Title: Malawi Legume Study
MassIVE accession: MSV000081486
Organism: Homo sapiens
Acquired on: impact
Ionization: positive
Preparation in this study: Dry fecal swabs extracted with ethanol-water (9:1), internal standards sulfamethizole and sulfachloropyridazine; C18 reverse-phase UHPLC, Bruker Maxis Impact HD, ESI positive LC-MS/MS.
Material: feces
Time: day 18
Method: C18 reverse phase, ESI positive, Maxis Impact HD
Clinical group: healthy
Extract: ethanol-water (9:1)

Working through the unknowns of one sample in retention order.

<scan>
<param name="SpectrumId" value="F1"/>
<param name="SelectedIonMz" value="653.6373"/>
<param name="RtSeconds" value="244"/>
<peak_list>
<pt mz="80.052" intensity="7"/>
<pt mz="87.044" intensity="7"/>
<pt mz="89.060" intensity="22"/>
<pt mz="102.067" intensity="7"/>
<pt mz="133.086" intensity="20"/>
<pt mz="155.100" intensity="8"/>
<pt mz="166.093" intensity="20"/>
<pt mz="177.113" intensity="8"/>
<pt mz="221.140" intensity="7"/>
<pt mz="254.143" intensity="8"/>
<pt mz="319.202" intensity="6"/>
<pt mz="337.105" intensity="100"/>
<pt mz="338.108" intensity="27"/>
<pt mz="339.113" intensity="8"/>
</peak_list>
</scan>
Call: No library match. Formula: undetermined. Fragments with one fitting formula: 89.060 C4H9O2+, 87.044 C4H7O2+.

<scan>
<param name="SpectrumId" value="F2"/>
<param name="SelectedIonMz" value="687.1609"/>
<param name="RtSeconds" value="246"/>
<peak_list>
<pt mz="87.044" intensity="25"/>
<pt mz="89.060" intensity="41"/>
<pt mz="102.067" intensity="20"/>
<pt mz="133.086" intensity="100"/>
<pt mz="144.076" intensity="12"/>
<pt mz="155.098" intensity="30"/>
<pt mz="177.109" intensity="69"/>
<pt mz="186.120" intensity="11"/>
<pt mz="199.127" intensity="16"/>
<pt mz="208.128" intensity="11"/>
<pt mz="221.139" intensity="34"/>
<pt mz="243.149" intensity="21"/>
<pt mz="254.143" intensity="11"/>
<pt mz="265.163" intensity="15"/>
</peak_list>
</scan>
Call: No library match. Formula: undetermined. Fragments with one fitting formula: 144.076 C5H10N3O2+, 89.060 C4H9O2+, 87.044 C4H7O2+.

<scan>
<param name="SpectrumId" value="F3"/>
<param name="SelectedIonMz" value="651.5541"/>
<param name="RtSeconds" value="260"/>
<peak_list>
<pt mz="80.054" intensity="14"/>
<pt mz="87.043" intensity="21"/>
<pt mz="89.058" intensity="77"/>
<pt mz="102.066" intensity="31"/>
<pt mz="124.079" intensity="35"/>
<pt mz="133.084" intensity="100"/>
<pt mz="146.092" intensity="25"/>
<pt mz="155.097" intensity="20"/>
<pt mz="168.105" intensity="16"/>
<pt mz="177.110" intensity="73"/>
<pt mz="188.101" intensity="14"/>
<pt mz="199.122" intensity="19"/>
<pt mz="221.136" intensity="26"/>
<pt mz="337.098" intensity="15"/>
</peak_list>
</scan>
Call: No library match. Formula: undetermined. Fragments with one fitting formula: 146.092 C5H12N3O2+, 102.066 C3H8N3O+.

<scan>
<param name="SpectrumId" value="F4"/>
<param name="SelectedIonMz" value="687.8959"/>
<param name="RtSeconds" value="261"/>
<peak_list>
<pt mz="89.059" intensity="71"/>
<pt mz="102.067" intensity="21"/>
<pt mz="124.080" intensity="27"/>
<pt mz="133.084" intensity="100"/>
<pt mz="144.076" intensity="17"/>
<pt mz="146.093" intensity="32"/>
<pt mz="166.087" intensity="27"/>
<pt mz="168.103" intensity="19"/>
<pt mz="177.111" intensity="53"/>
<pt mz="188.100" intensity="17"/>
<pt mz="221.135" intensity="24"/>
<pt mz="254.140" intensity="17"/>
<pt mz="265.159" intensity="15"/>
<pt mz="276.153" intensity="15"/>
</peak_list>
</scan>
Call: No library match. Formula: undetermined. Fragments with one fitting formula: 168.103 C9H14NO2+, 166.087 C9H12NO2+.

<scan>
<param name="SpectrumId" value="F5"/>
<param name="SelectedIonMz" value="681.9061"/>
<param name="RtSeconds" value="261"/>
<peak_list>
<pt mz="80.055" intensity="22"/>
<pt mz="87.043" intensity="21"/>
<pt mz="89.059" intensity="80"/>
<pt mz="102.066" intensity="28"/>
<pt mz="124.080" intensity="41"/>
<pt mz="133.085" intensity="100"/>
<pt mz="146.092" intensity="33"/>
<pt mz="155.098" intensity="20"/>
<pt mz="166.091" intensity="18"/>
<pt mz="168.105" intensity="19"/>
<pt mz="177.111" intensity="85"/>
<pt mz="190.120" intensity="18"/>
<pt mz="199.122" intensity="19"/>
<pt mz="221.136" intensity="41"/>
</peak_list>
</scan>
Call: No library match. Formula: undetermined. Fragments with one fitting formula: 146.092 C5H12N3O2+, 102.066 C3H8N3O+, 89.059 C4H9O2+.

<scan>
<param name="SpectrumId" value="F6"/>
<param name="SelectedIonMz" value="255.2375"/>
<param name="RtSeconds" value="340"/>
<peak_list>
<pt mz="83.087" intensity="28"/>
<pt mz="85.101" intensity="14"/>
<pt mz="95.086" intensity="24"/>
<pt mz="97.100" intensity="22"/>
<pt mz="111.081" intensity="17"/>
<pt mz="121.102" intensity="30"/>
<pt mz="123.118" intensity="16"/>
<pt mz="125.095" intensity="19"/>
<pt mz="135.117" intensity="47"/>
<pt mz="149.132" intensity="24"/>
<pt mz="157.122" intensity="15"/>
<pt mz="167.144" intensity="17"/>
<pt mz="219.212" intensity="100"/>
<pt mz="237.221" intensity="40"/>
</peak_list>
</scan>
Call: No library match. Formula: undetermined.

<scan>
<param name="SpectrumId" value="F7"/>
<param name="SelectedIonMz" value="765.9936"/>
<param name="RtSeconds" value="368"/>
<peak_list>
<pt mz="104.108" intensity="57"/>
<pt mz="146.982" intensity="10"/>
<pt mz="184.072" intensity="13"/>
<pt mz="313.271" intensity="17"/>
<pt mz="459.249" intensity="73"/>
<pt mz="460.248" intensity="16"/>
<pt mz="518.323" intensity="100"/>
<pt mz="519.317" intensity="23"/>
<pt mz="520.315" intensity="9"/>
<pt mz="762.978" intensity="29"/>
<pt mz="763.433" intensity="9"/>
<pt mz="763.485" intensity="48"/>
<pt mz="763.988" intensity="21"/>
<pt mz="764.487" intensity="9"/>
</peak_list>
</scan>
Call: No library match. Formula: undetermined. Fragments with one fitting formula: 104.108 C5H14NO+.
